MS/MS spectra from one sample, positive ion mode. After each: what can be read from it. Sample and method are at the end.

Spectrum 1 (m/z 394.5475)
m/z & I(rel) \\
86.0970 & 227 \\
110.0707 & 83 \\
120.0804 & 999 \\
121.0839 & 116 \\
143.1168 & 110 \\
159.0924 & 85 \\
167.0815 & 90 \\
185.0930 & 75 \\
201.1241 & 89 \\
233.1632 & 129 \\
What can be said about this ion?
Small ions: 167.0815 C8H11N2O2+, 110.0707 C5H8N3+. No formula scored well. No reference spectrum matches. Retention time: 3.8 min.

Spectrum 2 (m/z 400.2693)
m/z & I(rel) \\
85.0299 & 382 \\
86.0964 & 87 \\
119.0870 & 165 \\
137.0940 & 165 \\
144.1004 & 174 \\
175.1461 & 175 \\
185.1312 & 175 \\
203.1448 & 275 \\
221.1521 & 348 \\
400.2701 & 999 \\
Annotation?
The ion is C21H38NO6+. A better scan would help confirm this. Retention time: 4.5 min.

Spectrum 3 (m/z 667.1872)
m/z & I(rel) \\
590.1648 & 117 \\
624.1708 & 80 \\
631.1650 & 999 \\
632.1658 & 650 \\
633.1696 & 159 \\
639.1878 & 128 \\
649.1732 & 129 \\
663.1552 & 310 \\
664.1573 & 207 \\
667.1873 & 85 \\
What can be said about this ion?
Mass differences fit H2O to 649.1732, 2 H2O to 631.1650. No formula scored well. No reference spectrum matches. Retention time: 9.0 min.

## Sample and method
Source: Mus musculus
Acquired on: impact
Study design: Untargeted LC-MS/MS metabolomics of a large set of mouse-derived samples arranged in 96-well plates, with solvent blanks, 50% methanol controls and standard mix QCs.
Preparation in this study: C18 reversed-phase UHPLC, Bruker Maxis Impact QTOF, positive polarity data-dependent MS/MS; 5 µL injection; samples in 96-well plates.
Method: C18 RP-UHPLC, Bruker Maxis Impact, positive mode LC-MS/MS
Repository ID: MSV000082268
